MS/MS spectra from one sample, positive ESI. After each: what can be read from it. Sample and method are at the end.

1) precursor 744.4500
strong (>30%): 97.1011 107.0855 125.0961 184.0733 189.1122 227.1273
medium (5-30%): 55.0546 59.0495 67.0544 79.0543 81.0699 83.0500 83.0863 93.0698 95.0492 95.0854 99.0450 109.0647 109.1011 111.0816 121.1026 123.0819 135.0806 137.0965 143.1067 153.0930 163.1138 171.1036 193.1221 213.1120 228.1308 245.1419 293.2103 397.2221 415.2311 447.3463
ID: Fragments with one fitting formula: 109.1011 C8H13+, 107.0855 C8H11+, 99.0450 C5H7O2+, 97.1011 C7H13+, 95.0854 C7H11+, 93.0698 C7H9+, 83.0863 C6H11+, 83.0500 C5H7O+, 81.0699 C6H9+, 79.0543 C6H7+, 67.0544 C5H7+, 59.0495 C3H7O+, 55.0546 C4H7+. Formula: undetermined. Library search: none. RT 5.1 min.

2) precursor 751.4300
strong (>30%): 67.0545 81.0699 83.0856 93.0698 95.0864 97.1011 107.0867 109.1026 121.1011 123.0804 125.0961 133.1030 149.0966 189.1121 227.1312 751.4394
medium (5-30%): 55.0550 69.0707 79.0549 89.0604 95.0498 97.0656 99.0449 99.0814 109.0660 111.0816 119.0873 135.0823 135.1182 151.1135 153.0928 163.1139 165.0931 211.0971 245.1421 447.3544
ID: Fragments with one fitting formula: 149.0966 C10H13O+, 121.1011 C9H13+, 107.0867 C8H11+, 99.0814 C6H11O+, 99.0449 C5H7O2+, 97.1011 C7H13+, 97.0656 C6H9O+, 95.0864 C7H11+, 95.0498 C6H7O+, 93.0698 C7H9+, 89.0604 C4H9O2+, 83.0856 C6H11+, 81.0699 C6H9+, 79.0549 C6H7+, 69.0707 C5H9+, 67.0545 C5H7+, 55.0550 C4H7+. Formula: undetermined. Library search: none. RT 5.1 min.

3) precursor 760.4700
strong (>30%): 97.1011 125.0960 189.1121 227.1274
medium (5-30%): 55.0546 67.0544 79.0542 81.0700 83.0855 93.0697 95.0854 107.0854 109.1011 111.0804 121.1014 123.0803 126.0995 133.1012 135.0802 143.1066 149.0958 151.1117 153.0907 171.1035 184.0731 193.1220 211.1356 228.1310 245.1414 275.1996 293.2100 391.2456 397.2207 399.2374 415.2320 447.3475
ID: Fragments with one fitting formula: 133.1012 C10H13+, 121.1014 C9H13+, 109.1011 C8H13+, 107.0854 C8H11+, 97.1011 C7H13+, 95.0854 C7H11+, 93.0697 C7H9+, 83.0855 C6H11+, 81.0700 C6H9+, 79.0542 C6H7+, 67.0544 C5H7+, 55.0546 C4H7+. Formula: undetermined. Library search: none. RT 5.1 min.

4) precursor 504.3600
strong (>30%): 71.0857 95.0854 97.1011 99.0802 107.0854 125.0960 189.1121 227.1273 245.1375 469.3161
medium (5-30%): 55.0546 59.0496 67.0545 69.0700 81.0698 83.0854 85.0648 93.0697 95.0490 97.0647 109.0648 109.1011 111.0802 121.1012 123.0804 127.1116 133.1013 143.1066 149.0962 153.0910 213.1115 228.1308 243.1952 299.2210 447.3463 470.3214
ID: Fragments with one fitting formula: 133.1013 C10H13+, 121.1012 C9H13+, 109.1011 C8H13+, 107.0854 C8H11+, 97.1011 C7H13+, 95.0854 C7H11+, 93.0697 C7H9+, 83.0854 C6H11+, 81.0698 C6H9+, 71.0857 C5H11+, 69.0700 C5H9+, 67.0545 C5H7+, 59.0496 C3H7O+, 55.0546 C4H7+. Formula: undetermined. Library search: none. RT 5.1 min.

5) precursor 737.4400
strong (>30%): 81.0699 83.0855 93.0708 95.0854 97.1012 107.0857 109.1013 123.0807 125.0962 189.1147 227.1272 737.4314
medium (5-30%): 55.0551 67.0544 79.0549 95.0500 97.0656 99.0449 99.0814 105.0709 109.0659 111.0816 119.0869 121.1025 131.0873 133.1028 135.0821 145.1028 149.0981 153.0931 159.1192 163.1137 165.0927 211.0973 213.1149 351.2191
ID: Fragments with one fitting formula: 111.0816 C7H11O+, 109.1013 C8H13+, 109.0659 C7H9O+, 107.0857 C8H11+, 105.0709 C8H9+, 99.0814 C6H11O+, 99.0449 C5H7O2+, 97.1012 C7H13+, 97.0656 C6H9O+, 95.0854 C7H11+, 95.0500 C6H7O+, 93.0708 C7H9+, 83.0855 C6H11+, 81.0699 C6H9+, 79.0549 C6H7+, 67.0544 C5H7+, 55.0551 C4H7+. Formula: undetermined. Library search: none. RT 5.1 min.

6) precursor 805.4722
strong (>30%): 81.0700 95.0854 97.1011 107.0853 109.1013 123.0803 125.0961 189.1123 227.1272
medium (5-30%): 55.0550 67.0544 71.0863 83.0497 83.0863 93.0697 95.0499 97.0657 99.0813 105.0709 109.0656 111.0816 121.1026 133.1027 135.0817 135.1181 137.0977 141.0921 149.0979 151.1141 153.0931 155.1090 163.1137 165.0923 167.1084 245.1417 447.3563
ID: Best ion formula, uncertain: C44H69O13+. (p = 0.86). RT 5.1 min.
Peak assignments: m/z 227.1272 C12H19O4+; m/z 189.1123 C9H17O4+; m/z 141.0921 C8H13O2+; m/z 111.0816 C7H11O+; m/z 109.1013 C8H13+; m/z 109.0656 C7H9O+; m/z 107.0853 C8H11+; m/z 105.0709 C8H9+; m/z 99.0813 C6H11O+; m/z 97.1011 C7H13+; m/z 97.0657 C6H9O+; m/z 95.0854 C7H11+; m/z 95.0499 C6H7O+; m/z 93.0697 C7H9+; m/z 83.0863 C6H11+; m/z 83.0497 C5H7O+; m/z 81.0700 C6H9+; m/z 71.0863 C5H11+; m/z 67.0544 C5H7+; m/z 55.0550 C4H7+

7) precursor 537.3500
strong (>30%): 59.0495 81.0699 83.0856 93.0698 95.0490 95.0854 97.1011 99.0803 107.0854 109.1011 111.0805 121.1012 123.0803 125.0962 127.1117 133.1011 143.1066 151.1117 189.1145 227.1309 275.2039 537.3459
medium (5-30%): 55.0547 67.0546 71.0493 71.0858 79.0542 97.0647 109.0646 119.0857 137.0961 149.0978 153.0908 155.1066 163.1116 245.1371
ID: Fragments with one fitting formula: 133.1011 C10H13+, 121.1012 C9H13+, 119.0857 C9H11+, 109.1011 C8H13+, 107.0854 C8H11+, 97.1011 C7H13+, 95.0854 C7H11+, 93.0698 C7H9+, 83.0856 C6H11+, 81.0699 C6H9+, 79.0542 C6H7+, 71.0858 C5H11+, 67.0546 C5H7+, 59.0495 C3H7O+, 55.0547 C4H7+. Formula: undetermined. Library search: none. RT 5.1 min.

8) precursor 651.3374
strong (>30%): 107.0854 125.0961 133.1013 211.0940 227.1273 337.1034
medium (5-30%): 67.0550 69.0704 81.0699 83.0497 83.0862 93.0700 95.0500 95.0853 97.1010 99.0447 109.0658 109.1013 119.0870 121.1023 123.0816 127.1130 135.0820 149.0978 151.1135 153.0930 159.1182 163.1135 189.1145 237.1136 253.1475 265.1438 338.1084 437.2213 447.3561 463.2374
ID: Fragments with one fitting formula: 133.1013 C10H13+, 121.1023 C9H13+, 109.1013 C8H13+, 109.0658 C7H9O+, 107.0854 C8H11+, 99.0447 C5H7O2+, 97.1010 C7H13+, 95.0853 C7H11+, 95.0500 C6H7O+, 93.0700 C7H9+, 83.0862 C6H11+, 83.0497 C5H7O+, 81.0699 C6H9+, 69.0704 C5H9+, 67.0550 C5H7+. Formula: undetermined. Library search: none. RT 5.0 min.

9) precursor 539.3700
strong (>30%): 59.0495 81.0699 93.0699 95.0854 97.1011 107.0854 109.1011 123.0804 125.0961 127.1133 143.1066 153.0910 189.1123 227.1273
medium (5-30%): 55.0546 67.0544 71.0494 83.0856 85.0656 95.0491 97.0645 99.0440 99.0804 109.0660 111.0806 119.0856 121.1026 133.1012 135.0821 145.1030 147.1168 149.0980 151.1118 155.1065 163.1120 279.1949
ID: Fragments with one fitting formula: 147.1168 C11H15+, 133.1012 C10H13+, 119.0856 C9H11+, 109.1011 C8H13+, 107.0854 C8H11+, 97.1011 C7H13+, 95.0854 C7H11+, 93.0699 C7H9+, 85.0656 C5H9O+, 83.0856 C6H11+, 81.0699 C6H9+, 67.0544 C5H7+, 59.0495 C3H7O+, 55.0546 C4H7+. Formula candidates: C34H51O5+, score 0.14; C29H51N2O7+, score 0.13. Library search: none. RT 4.9 min.

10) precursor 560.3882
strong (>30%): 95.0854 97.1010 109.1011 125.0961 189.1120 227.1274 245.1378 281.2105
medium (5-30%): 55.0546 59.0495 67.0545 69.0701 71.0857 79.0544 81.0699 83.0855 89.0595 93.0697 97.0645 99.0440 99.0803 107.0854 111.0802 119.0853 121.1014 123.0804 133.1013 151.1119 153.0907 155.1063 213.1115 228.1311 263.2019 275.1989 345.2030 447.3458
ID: Fragments with one fitting formula: 133.1013 C10H13+, 121.1014 C9H13+, 119.0853 C9H11+, 109.1011 C8H13+, 107.0854 C8H11+, 97.1010 C7H13+, 95.0854 C7H11+, 93.0697 C7H9+, 89.0595 C4H9O2+, 83.0855 C6H11+, 81.0699 C6H9+, 79.0544 C6H7+, 71.0857 C5H11+, 69.0701 C5H9+, 67.0545 C5H7+, 59.0495 C3H7O+, 55.0546 C4H7+. Formula: undetermined. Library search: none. RT 5.1 min.

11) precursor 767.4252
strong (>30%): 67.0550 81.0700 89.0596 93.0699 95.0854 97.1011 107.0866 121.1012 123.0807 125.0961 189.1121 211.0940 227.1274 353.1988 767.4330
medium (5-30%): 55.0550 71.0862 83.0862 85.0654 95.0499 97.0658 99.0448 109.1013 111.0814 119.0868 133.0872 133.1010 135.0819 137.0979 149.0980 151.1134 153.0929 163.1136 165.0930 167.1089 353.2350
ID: Fragments with one fitting formula: 133.1010 C10H13+, 121.1012 C9H13+, 111.0814 C7H11O+, 109.1013 C8H13+, 107.0866 C8H11+, 99.0448 C5H7O2+, 97.1011 C7H13+, 97.0658 C6H9O+, 95.0854 C7H11+, 95.0499 C6H7O+, 93.0699 C7H9+, 89.0596 C4H9O2+, 85.0654 C5H9O+, 83.0862 C6H11+, 81.0700 C6H9+, 71.0862 C5H11+, 67.0550 C5H7+, 55.0550 C4H7+. Formula: undetermined. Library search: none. RT 5.1 min.

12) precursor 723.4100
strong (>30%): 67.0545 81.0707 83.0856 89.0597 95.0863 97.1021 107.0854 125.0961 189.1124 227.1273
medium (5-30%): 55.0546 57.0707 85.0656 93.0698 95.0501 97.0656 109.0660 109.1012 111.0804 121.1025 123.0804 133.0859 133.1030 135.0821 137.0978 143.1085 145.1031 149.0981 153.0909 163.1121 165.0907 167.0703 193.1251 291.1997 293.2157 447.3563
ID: Fragments with one fitting formula: 109.1012 C8H13+, 107.0854 C8H11+, 97.1021 C7H13+, 97.0656 C6H9O+, 95.0863 C7H11+, 95.0501 C6H7O+, 93.0698 C7H9+, 89.0597 C4H9O2+, 85.0656 C5H9O+, 83.0856 C6H11+, 81.0707 C6H9+, 67.0545 C5H7+, 57.0707 C4H9+, 55.0546 C4H7+. Formula candidates: C42H59O10+, score 0.30. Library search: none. RT 5.1 min.

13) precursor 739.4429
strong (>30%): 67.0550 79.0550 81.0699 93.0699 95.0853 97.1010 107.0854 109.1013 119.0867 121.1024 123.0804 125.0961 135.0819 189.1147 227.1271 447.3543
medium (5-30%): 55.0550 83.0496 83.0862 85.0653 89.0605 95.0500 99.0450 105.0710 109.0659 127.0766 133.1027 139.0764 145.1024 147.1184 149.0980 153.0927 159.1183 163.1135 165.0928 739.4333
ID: Fragments with one fitting formula: 139.0764 C8H11O2+, 119.0867 C9H11+, 109.1013 C8H13+, 109.0659 C7H9O+, 107.0854 C8H11+, 105.0710 C8H9+, 99.0450 C5H7O2+, 97.1010 C7H13+, 95.0853 C7H11+, 95.0500 C6H7O+, 93.0699 C7H9+, 89.0605 C4H9O2+, 85.0653 C5H9O+, 83.0862 C6H11+, 81.0699 C6H9+, 79.0550 C6H7+, 67.0550 C5H7+, 55.0550 C4H7+. Formula: undetermined. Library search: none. RT 5.0 min.

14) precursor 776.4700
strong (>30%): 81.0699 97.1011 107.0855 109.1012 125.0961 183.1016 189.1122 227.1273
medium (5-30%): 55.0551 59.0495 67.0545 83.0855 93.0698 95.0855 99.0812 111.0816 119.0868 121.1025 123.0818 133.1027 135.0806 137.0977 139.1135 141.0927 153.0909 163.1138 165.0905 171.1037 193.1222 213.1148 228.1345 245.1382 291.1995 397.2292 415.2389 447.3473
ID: Fragments with one fitting formula: 111.0816 C7H11O+, 109.1012 C8H13+, 107.0855 C8H11+, 99.0812 C6H11O+, 97.1011 C7H13+, 95.0855 C7H11+, 93.0698 C7H9+, 83.0855 C6H11+, 81.0699 C6H9+, 67.0545 C5H7+, 59.0495 C3H7O+, 55.0551 C4H7+. Formula: undetermined. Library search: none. RT 5.1 min.

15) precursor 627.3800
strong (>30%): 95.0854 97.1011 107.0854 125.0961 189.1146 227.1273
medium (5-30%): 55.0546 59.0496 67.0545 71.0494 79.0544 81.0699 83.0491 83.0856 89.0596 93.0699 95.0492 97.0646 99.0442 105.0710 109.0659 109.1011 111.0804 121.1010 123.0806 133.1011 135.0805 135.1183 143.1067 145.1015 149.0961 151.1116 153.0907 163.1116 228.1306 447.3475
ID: Fragments with one fitting formula: 145.1015 C11H13+, 133.1011 C10H13+, 121.1010 C9H13+, 109.1011 C8H13+, 109.0659 C7H9O+, 107.0854 C8H11+, 105.0710 C8H9+, 97.1011 C7H13+, 95.0854 C7H11+, 93.0699 C7H9+, 89.0596 C4H9O2+, 83.0856 C6H11+, 81.0699 C6H9+, 79.0544 C6H7+, 67.0545 C5H7+, 59.0496 C3H7O+, 55.0546 C4H7+. Formula: undetermined. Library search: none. RT 5.0 min.

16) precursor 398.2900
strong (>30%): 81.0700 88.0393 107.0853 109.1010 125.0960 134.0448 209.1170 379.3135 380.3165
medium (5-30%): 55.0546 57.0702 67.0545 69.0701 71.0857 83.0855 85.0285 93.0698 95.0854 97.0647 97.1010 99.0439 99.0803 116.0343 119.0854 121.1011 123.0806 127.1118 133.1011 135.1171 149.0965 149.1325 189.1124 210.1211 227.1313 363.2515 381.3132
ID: A weak lead: FA 18:1 amide of aspartic acid, C22H39NO5, [M+H]+. (p = 0.53). RT 5.0 min.
Peak assignments: m/z 363.2515 C22H35O4+ (H2O + NH3 lost); m/z 209.1170 C12H17O3+; m/z 189.1124 C9H17O4+; m/z 149.1325 C11H17+; m/z 149.0965 C10H13O+; m/z 135.1171 C10H15+; m/z 134.0448 C4H8NO4+; m/z 133.1011 C10H13+; m/z 127.1118 C8H15O+; m/z 121.1011 C9H13+; m/z 119.0854 C9H11+; m/z 116.0343 C4H6NO3+; m/z 109.1010 C8H13+; m/z 107.0853 C8H11+; m/z 99.0803 C6H11O+; m/z 99.0439 C5H7O2+; m/z 97.1010 C7H13+; m/z 97.0647 C6H9O+; m/z 95.0854 C7H11+; m/z 93.0698 C7H9+; m/z 88.0393 C3H6NO2+; m/z 85.0285 C4H5O2+; m/z 83.0855 C6H11+; m/z 81.0700 C6H9+; m/z 71.0857 C5H11+; m/z 69.0701 C5H9+; m/z 67.0545 C5H7+; m/z 57.0702 C4H9+; m/z 55.0546 C4H7+

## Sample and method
Organism or sample type: Homo sapiens
MS platform: Q Exactive
Preparation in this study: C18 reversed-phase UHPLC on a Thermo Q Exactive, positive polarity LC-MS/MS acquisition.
Method: C18 RP-UHPLC, positive mode, Q Exactive
Material: feces
Dataset: ONR HumanStudy
Tags: Sleep
Repository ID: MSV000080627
